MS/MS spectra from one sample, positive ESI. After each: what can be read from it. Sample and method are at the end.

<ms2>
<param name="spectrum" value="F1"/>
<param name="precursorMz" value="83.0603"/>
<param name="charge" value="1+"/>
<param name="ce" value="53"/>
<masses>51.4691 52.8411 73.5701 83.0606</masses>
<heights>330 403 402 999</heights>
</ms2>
The ion is C4H7N2+. A better scan would help confirm this. Some main peaks are unassigned, so the spectrum may be mixed. tR 2.7 min.

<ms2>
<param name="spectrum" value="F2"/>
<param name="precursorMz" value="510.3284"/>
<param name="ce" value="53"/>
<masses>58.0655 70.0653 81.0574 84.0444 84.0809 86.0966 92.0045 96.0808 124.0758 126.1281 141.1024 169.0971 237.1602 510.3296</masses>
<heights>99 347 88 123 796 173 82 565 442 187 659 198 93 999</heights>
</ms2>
Low-mass fragments fit 169.0971 C8H13N2O2+, 141.1024 C7H13N2O+, 126.1281 C8H16N+, 124.0758 C7H10NO+, 96.0808 C6H10N+, 86.0966 C5H12N+, 84.0809 C5H10N+, 84.0444 C4H6NO+, 70.0653 C4H8N+, 58.0655 C3H8N+. Ranked ion formulas (unconfirmed): C25H44N5O6+ (97% of fragment height). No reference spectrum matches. tR 2.6 min.

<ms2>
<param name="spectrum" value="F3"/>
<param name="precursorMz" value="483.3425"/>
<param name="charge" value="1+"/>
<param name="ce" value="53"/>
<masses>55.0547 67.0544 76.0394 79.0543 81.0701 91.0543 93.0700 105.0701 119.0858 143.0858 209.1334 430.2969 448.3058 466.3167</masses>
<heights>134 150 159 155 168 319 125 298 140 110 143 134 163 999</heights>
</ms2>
[M+NH4]+ of C26H43NO6; probably glycocholic acid, CC(CCC(=O)NCC(=O)O)C1CCC2C3C(O)CC4CC(O)CCC4(C)C3CC(O)C12C or a near isomer. Class: Steroids and steroid derivatives. tR 2.7 min.
Candidates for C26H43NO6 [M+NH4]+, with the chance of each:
  0.16 glycocholic acid, CC(CCC(=O)NCC(=O)O)C1CCC2C3C(O)CC4CC(O)CCC4(C)C3CC(O)C12C
  0.15 CC(CCC(=O)O)C1CCC2C3C(O)CC4CC(NCC(=O)O)CCC4(C)C3CC(O)C12C
  0.03 glycohyocholic acid, CC(CCC(=O)NCC(=O)O)C1CCC2C3C(O)C(O)C4CC(O)CCC4(C)C3CCC12C
  0.66 other
Assigned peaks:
  55.0547 C4H7+
  67.0544 C5H7+
  76.0394 C2H6NO2+
  79.0543 C6H7+
  81.0701 C6H9+
  91.0543 C7H7+
  93.0700 C7H9+
  105.0701 C8H9+
  119.0858 C9H11+
  143.0858 C11H11+
  209.1334 C16H17+
  430.2969 C26H40NO4+ (2 H2O + NH3 lost)
  448.3058 C26H42NO5+ (H2O + NH3 lost)
  466.3167 C26H44NO6+ (NH3 lost)

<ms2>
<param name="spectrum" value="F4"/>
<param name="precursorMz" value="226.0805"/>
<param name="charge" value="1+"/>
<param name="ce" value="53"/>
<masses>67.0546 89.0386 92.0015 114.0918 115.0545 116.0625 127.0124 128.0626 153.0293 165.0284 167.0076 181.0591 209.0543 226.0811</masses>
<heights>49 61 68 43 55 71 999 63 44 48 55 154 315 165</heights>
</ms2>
The ion is C12H15ClNO+. What was isolated is the M+2 isotope of that ion. tR 2.6 min.

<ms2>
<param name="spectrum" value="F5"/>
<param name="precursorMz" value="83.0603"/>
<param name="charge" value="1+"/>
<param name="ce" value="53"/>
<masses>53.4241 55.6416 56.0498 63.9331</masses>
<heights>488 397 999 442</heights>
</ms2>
The ion is C4H7N2+. A better scan would help confirm this. Some main peaks are unassigned, so the spectrum may be mixed. tR 2.7 min.

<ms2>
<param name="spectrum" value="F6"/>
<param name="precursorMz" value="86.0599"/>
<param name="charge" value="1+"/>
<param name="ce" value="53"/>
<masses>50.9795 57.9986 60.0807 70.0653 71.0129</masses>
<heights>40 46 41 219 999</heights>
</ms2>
Tentative composition C4H8NO+. Some main peaks are unassigned, so the spectrum may be mixed. tR 2.6 min.

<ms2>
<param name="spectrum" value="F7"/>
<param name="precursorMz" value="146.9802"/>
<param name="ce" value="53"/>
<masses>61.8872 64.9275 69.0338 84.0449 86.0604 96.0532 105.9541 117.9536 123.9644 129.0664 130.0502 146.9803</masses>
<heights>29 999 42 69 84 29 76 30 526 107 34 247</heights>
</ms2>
Reads as inorganic or metal-containing ion. tR 2.6 min.

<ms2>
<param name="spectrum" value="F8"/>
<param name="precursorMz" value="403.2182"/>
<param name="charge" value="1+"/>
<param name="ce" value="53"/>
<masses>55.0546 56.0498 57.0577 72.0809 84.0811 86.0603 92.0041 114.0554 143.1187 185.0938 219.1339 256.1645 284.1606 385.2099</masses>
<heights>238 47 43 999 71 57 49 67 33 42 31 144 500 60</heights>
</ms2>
Ion C17H31N4O7+, likely [M+H]+ of C17H30N4O7; structure open. Class: Carboxylic acids and derivatives. tR 2.6 min.
Assigned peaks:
  55.0546 C4H7+
  56.0498 C3H6N+
  72.0809 C4H10N+
  84.0811 C5H10N+
  86.0603 C4H8NO+
  114.0554 C5H8NO2+
  284.1606 C13H22N3O4+

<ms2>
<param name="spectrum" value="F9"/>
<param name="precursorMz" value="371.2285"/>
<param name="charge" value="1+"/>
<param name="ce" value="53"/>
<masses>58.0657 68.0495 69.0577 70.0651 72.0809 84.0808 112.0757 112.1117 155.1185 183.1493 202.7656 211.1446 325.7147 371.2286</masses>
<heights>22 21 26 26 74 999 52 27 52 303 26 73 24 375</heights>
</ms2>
Tentative composition C17H31N4O5+. This spectrum alone may not be enough to confirm it. tR 2.6 min.
Candidates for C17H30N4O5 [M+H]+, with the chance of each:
  0.09 CCC(C)C(NC(=O)C1CCCN1C(=O)C(C)NC(=O)C(C)N)C(=O)O
  0.03 CC(C)CC(NC(=O)C1CCCN1C(=O)C(C)NC(=O)C(C)N)C(=O)O
  0.88 other
Assigned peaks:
  72.0809 C4H10N+
  84.0808 C5H10N+
  112.0757 C6H10NO+
  155.1185 C8H15N2O+
  183.1493 C10H19N2O+
  211.1446 C11H19N2O2+
  371.2286 C17H31N4O5+ precursor

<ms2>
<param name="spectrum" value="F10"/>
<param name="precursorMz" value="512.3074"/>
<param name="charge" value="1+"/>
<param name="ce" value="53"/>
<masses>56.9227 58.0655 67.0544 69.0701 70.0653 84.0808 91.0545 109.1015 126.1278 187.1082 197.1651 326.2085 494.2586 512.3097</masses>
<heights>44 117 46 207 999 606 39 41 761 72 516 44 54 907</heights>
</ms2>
Low-mass fragments fit 126.1278 C8H16N+, 84.0808 C5H10N+, 70.0653 C4H8N+, 69.0701 C5H9+, 58.0655 C3H8N+. Formula: undetermined. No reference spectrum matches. tR 2.6 min.

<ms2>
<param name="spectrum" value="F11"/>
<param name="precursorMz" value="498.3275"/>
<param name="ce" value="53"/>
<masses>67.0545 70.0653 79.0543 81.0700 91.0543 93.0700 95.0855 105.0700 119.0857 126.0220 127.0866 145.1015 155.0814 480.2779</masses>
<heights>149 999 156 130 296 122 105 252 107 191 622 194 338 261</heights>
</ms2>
Tentative composition C23H48NO10+. This spectrum alone may not be enough to confirm it. The spectrum may be mixed. tR 2.6 min.
Assigned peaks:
  67.0545 C5H7+
  79.0543 C6H7+
  81.0700 C6H9+
  91.0543 C7H7+
  93.0700 C7H9+
  95.0855 C7H11+
  105.0700 C8H9+
  119.0857 C9H11+
  145.1015 C11H13+

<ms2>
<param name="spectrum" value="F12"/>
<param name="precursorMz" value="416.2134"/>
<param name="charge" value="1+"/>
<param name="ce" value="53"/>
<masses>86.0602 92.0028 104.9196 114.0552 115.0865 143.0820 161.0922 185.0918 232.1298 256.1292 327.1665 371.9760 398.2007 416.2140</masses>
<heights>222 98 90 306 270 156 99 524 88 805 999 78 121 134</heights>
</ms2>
Ion C17H30N5O7+, likely [M+H]+ of C17H29N5O7; structure open. tR 2.7 min.
Assigned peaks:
  86.0602 C4H8NO+
  114.0552 C5H8NO2+
  115.0865 C5H11N2O+
  143.0820 C6H11N2O2+
  161.0922 C6H13N2O3+
  185.0918 C8H13N2O3+
  232.1298 C9H18N3O4+
  256.1292 C11H18N3O4+
  327.1665 C14H23N4O5+ (C3H7NO2 lost)
  416.2140 C17H30N5O7+ precursor

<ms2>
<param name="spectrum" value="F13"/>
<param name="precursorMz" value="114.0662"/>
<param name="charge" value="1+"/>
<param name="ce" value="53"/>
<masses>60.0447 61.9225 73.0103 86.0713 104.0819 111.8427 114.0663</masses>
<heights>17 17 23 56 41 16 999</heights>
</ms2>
Tentative composition C4H8N3O+. tR 2.7 min.

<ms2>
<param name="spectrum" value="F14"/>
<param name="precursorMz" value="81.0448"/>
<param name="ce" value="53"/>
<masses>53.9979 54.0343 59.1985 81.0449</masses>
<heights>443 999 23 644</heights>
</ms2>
Ion C4H5N2+, likely [M+H]+ of C4H4N2; structure open. tR 2.7 min.
Candidates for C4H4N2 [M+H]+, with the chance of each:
  0.29 Pyrimidine, c1cncnc1
  0.07 Pyridazine, c1ccnnc1
  0.07 Pyrazine, c1cnccn1
  0.57 other
Assigned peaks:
  54.0343 C3H4N+ (HCN lost)
  81.0449 C4H5N2+ precursor

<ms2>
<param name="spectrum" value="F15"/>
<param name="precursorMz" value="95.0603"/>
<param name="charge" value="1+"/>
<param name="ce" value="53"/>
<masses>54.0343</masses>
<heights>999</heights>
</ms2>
The ion is C5H7N2+. Possibly formed in the source. tR 2.7 min.
Assigned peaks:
  54.0343 C3H4N+ (C2H3N lost)

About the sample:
Species: Mus musculus
MS platform: Thermo Q Exactive Orbitrap
Preparation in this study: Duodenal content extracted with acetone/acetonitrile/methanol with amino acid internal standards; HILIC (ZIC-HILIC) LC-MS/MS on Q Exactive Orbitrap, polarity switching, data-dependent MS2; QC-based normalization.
Dose: 3 µg per mouse
Material: duodenum intestinal content
Time: 4 h after injection
Treatment: intracerebroventricular leptin
This injection: chromatography: HILIC; Merck SeQuant ZIC-HILIC (150 x 2.1 mm, 5 µm)
Project: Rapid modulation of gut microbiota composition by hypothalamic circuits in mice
